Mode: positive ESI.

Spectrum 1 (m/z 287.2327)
strong (>30%): 184.1693 [C11H22NO+ (C4H9NO2 lost)]
medium (5-30%): 185.1752 265.0828 287.2337 [C15H31N2O3+ (precursor)]
weak (<5%): 119.0822 169.0837 184.0753 195.1071 205.1591 [C14H21O+ (CH10N2O2 lost)] 214.0849 219.0756 222.0698 249.1523 254.0830 269.1381 270.2065
Call: Ion formula C15H31N2O3+; adduct and structure open. This scan alone may not settle the call. Eluted at 203 s.
Possible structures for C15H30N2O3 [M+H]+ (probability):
  0.19 carboxymethyl-dimethyl-[3-(octanoylamino)propyl]azanium, CCCCCCCC(=O)NCCC[N+](C)(C)CC(=O)[O-]
  0.81 other

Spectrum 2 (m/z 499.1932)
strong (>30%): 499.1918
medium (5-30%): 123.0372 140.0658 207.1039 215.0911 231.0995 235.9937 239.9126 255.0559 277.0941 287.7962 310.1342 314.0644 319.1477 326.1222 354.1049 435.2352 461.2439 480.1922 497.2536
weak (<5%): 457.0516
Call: Ion formula C25H32NaO9+; adduct and structure open. This ion alone may not settle the call. Eluted at 204 s.

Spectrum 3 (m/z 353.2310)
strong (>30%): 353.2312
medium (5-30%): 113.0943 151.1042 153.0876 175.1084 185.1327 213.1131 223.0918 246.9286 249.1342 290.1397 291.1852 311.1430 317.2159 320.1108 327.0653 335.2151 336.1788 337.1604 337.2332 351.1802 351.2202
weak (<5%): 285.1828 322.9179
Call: Tentative composition C20H33O5+. The call may need more than this one scan. Eluted at 204 s.

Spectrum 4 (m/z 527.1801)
strong (>30%): 181.0489 [C9H9O4+] 185.0802 [C9H13O4+]
medium (5-30%): 182.0564 [C9H10O4+•] 199.0612 [C9H11O5+] 325.0925 [C15H17O8+] 343.1066
weak (<5%): 97.0285 100.1103 107.0487 127.0441 186.0835 201.0176 229.1543 233.0119 254.0576 261.0991 263.0714 265.0822 266.1364 270.0845 274.9233 301.0903 309.1639 326.0937 335.1639 344.1062 354.1004 361.1604 380.1772 437.2386 473.1448 489.1780 509.0562 510.1819 523.2134 525.2576
Call: Ion C24H31O13+, likely [M+H]+ of C24H30O13; structure open. This scan alone may not settle the call. Eluted at 205 s.
Possible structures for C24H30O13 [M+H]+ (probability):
  0.10 COc1cc(C(=O)OCC2OC(Oc3cc(OC)c(OC)c(OC)c3)C(O)C(O)C2O)cc(OC)c1O
  0.09 COc1cc(OC)c(OC2OC(COC(=O)c3cc(OC)c(O)c(OC)c3)C(O)C(O)C2O)c(OC)c1 (in silico)
  0.81 other

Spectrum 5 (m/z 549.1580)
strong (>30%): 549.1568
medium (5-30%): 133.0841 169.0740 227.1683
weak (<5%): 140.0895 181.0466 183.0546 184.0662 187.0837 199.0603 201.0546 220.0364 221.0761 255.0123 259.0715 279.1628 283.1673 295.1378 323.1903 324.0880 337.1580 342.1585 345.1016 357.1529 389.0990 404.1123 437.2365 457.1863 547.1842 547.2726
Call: Tentative composition C24H30NaO13+. This scan alone may not settle the call. Eluted at 206 s.

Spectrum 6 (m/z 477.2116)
strong (>30%): 279.1363 [C19H19O2+ (C6H14O7 lost)] 297.1486 [C19H21O3+ (C6H12O6 lost)]
medium (5-30%): 151.0479 163.0768 183.0860 [C6H15O6+] 184.0879 199.0724 221.1171 [C13H17O3+] 223.0552 223.0786 223.1328 [C13H19O3+] 236.0750 237.0913 [C16H13O2+] 237.1381 249.0914 [C17H13O2+] 253.1193 254.1017 280.1385 299.1529 315.1638 345.1556 [C16H25O8+ (C9H8O lost)]
weak (<5%): 188.0308 193.0819 195.0717 218.0816 231.0865 [C10H15O6+] 238.0994 239.1045 250.0968 252.1097 269.1297 281.1400 298.1405 363.1435 417.1574 423.1753
Call: Tentative composition C25H33O9+. Eluted at 208 s.

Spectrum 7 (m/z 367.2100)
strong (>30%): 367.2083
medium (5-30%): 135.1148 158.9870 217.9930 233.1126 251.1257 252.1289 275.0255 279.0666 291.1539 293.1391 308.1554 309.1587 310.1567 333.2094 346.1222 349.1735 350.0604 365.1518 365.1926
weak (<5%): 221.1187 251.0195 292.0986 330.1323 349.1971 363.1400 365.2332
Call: Tentative composition C18H32NaO6+. This scan alone may not settle the call. Eluted at 209 s.

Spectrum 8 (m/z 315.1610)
strong (>30%): 211.0761 [C14H11O2+ (C5H12O2 lost)] 279.1361 [C19H19O2+ (2 H2O lost)] 280.1410 297.1455
medium (5-30%): 105.0661 108.0533 117.0746 147.0860 167.1112 212.0793 217.0730 223.0728 225.0669 225.0932 226.0894 227.0944 237.0826 238.0907 241.0866 [C15H13O3+ (C4H10O lost)] 255.1090 277.1826 284.1026 292.0489 294.1215 298.1724
weak (<5%): 233.1113 281.0162 296.1773 299.1837 313.1086
Call: Ion C19H23O4+, likely [M+H]+ of C19H22O4; structure open. This scan alone may not settle the call. Eluted at 215 s.

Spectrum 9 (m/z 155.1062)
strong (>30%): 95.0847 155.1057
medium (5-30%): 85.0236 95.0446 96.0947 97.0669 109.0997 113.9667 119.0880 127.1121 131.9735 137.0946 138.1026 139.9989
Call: Ion formula C9H15O2+; adduct and structure open. This scan alone may not settle the call. Eluted at 220 s.

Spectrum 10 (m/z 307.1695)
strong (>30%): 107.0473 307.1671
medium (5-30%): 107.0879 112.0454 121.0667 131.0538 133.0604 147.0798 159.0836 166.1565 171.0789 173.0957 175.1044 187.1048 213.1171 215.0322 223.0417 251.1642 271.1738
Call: Tentative composition C21H23O2+. May be an in-source fragment. Some main peaks are unassigned, so the spectrum may be mixed. Eluted at 226 s.

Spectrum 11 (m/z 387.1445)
strong (>30%): 337.1042 [C20H17O5+ (CH6O2 lost)] 351.1230 [C21H19O5+ (2 H2O lost)] 369.1333 [C21H21O6+ (H2O lost)] 387.1430 [C21H23O7+ (precursor)]
medium (5-30%): 106.0279 126.0991 156.0795 167.0467 167.0717 174.0759 175.0758 [C11H11O2+] 177.0559 179.0765 183.0811 [C13H11O+] 195.0679 207.1399 231.0828 234.0751 235.0674 248.0795 249.0974 [C10H17O7+ (C11H6 lost)] 276.0775 277.0900 291.1004 [C19H15O3+ (C2H8O4 lost)] 292.0634 295.0975 [C18H15O4+ (C3H8O3 lost)] 309.1158 310.1195 [C19H18O4+•] 319.0932 325.2073 338.1210 339.1128 341.0688 351.2256 357.1305 [C20H21O6+ (CH2O lost)] 359.1424
Call: Ion C21H23O7+, likely [M+H]+ of C21H22O7; structure open. Eluted at 232 s.

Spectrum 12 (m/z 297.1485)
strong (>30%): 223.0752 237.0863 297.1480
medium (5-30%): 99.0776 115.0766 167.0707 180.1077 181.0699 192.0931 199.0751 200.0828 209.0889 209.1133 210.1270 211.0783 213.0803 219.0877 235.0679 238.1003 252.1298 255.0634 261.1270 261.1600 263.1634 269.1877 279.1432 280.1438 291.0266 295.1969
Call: Ion C19H21O3+, likely [M+H]+ of C19H20O3; structure open. Eluted at 238 s.

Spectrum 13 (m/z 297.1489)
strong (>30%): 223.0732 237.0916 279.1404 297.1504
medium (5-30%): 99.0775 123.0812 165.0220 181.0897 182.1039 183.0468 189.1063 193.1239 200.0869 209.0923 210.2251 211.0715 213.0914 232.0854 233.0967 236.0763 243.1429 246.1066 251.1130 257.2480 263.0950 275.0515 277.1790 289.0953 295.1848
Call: Ion C19H21O3+, likely [M+H]+ of C19H20O3; structure open. Some main peaks are unassigned, so the spectrum may be mixed. Eluted at 240 s.

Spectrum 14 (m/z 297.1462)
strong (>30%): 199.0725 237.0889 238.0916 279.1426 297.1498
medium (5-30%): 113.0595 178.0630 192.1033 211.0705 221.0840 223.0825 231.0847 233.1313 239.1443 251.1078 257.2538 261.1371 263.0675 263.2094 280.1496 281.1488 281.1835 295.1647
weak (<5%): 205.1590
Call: Ion formula C19H21O3+; adduct and structure open. This scan alone may not settle the call. Some main peaks are unassigned, so the spectrum may be mixed. Eluted at 240 s.

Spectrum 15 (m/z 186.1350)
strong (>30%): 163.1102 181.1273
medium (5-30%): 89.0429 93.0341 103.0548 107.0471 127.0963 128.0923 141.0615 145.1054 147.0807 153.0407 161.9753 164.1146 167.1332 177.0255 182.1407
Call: Formula: undetermined. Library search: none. Eluted at 243 s.

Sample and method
Source: Homo sapiens
Instrument: maXis
Preparation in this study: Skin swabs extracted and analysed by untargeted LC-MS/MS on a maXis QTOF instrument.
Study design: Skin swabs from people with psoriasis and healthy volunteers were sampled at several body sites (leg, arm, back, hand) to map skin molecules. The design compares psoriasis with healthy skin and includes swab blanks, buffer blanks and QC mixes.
Clinical group: psoriasis
Material: skin swab
Project: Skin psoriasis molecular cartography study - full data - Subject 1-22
